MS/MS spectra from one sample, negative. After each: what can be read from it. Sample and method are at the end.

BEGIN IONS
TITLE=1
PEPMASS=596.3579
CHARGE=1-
70.104 380
78.959 928 O3P-
152.996 635 C3H6O5P-
181.977 381
283.264 999 C18H35O2-
302.271 460 C17H36NO3-
302.307 979 C18H40NO2-
419.261 410
509.285 478
579.828 369
END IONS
Best ion formula, uncertain: C28H55NO10P-. This scan alone may not settle the call. Estimated probability 0.79. Retention time: 897 s. Collision energy 40.
Possible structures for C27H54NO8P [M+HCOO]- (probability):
  CCCCCCCCCCCCCC(=O)NCCOP(=O)(O)OCC(O)COC(=O)CCCCCCC: 0.08
  CCCCCCCCCCCCCCCC(=O)NCCOP(=O)(O)OCC(O)COC(=O)CCCCC: 0.05
  CCCCCCCCCCCC(=O)NCCOP(=O)(O)OCC(O)COC(=O)CCCCCCCCC: 0.05
  CCCCCCCCCCCC(=O)OCC(O)COP(=O)(O)OCCNC(=O)CCCCCCCCC: 0.03
  CCCCCCCCCCCCCCCC(=O)OCC(O)COP(=O)(O)OCCNC(=O)CCCCC: 0.03
  other: 0.76

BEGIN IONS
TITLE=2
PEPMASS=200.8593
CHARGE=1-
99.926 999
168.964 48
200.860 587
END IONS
Likely inorganic or metal-containing ion. Estimated probability 0.80. Retention time: 898 s. Collision energy 40.

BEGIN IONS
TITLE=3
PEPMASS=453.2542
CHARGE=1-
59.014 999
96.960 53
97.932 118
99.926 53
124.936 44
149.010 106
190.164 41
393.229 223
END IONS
Ranked ion formulas (unconfirmed): C21H41O8S- (score 0.15, explains 46%). Retention time: 898 s. Collision energy 40.

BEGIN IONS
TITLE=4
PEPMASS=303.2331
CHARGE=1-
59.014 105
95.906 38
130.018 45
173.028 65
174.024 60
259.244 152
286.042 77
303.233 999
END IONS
Ion C20H31O2-, likely [M-H]- of C20H32O2; structure open. Retention time: 899 s. Collision energy 40.

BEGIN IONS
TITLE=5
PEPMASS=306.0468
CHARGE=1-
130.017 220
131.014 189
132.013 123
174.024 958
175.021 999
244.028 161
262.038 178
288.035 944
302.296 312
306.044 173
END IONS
Losses from the precursor: H2O to 288.035. Ranked ion formulas (unconfirmed): C14H10ClFN3O2- (score 0.12, explains 71%). Retention time: 899 s. Collision energy 40.

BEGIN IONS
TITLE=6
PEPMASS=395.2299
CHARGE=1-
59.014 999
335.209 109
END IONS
Losses from the precursor: C2H4O2 to 335.209. Ranked ion formulas (unconfirmed): C18H35O9- (score 0.75, explains 59%). If C18H35O9-: fragments: 335.209 C16H31O7-, 59.014 C2H3O2-. Retention time: 902 s. Collision energy 40.

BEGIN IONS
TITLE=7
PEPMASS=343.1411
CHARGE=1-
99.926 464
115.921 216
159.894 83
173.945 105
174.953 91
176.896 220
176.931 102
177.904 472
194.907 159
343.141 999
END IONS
Best ion formula, uncertain: C16H23O8-. May be an in-source fragment. Much of the strong signal is not assigned to this ion. Retention time: 903 s. Collision energy 40.

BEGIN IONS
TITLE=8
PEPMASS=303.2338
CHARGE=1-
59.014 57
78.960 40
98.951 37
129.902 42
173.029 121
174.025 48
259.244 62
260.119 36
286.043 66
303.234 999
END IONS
Ion formula C20H31O2-; adduct and structure open. This scan alone may not settle the call. Retention time: 903 s. Collision energy 40.

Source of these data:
Organism or sample type: Mus musculus
Acquired on: Thermo Q Exactive HF hybrid Orbitrap
Study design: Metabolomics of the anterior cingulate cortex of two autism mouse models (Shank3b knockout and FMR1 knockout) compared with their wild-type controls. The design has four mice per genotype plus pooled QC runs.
Material: anterior cingulate cortex
Genotype: wild type
Strain: C57 (wild-type control for Shank3b)
Sample metadata: treatment: WT; sample source: Anterior Cingulate Cortex
Study: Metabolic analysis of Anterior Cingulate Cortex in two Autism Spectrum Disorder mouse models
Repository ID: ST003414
